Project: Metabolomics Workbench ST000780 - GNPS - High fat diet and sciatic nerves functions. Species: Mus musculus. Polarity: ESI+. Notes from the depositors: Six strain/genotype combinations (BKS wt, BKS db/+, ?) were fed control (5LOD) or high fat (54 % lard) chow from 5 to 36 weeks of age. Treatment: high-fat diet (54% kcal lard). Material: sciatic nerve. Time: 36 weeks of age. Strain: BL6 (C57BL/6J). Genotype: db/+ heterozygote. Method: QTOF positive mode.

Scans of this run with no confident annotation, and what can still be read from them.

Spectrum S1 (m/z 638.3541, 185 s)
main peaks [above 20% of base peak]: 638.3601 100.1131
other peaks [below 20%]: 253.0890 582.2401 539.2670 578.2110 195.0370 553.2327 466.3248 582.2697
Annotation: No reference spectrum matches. Formula: undetermined. Low-mass fragments fit 100.1131 C6H14N+.

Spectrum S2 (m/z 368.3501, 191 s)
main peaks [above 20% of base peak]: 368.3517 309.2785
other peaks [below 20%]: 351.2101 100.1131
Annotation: Tentatively the lipid FA 18:1 ester of choline (C23H46NO2, [M]+).
Annotated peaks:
- 368.3517: C23H46NO2+ (precursor)
- 309.2785: C20H37O2+
- 100.1131: C6H14N+

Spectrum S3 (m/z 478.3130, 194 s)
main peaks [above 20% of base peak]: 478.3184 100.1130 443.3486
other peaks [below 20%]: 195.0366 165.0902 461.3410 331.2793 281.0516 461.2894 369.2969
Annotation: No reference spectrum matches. Formula: undetermined. Neutral losses: NH3 to 461.2894. Low-mass fragments fit 100.1130 C6H14N+.

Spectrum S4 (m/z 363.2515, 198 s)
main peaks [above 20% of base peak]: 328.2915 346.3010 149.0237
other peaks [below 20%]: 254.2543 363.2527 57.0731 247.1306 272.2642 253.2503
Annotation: Tentative composition C22H35O4+. Some main peaks are unassigned, so the spectrum may be mixed.

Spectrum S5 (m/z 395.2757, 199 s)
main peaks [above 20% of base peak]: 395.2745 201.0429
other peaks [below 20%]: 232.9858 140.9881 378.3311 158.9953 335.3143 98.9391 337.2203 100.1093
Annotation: Tentative composition C21H40NaO5+. This ion alone may not settle the call.

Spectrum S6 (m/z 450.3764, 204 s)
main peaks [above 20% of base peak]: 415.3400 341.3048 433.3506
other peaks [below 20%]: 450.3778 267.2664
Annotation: [M+NH4]+ of C24H48O6; a weak lead is 3-(2,3-Dihydroxypropoxy)-2-hydroxypropyl stearate, CCCCCCCCCCCCCCCCCC(=O)OCC(O)COCC(O)CO or something close to it. Class: Glycerolipids.
Candidates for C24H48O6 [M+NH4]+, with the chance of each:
- 65% 3-(2,3-Dihydroxypropoxy)-2-hydroxypropyl stearate, CCCCCCCCCCCCCCCCCC(=O)OCC(O)COCC(O)CO
- 9% CC(C)CCCCCCCCCCCCCCC(=O)OCC(O)COCC(O)CO
- 4% CCCCCCCCCCCCCCCCCC(=O)OC(CO)COCC(O)CO
- 4% [2-(2,3-dihydroxypropoxy)-3-hydroxypropyl] octadecanoate, CCCCCCCCCCCCCCCCCC(=O)OCC(CO)OCC(O)CO
- 18% not listed
Annotated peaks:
- 450.3778: C24H52NO6+ (precursor)
- 433.3506: C24H49O6+
- 415.3400: C24H47O5+
- 341.3048: C21H41O3+

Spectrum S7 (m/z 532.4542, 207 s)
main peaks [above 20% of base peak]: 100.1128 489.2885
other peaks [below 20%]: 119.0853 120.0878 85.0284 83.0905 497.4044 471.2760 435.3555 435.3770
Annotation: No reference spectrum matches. Formula: undetermined. Low-mass fragments fit 119.0853 C9H11+, 100.1128 C6H14N+, 85.0284 C4H5O2+.

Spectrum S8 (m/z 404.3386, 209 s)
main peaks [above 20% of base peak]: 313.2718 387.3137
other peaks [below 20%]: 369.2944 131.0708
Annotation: Tentative composition C22H46NO5+.
Annotated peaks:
- 387.3137: C22H43O5+
- 313.2718: C19H37O3+
- 131.0708: C6H11O3+
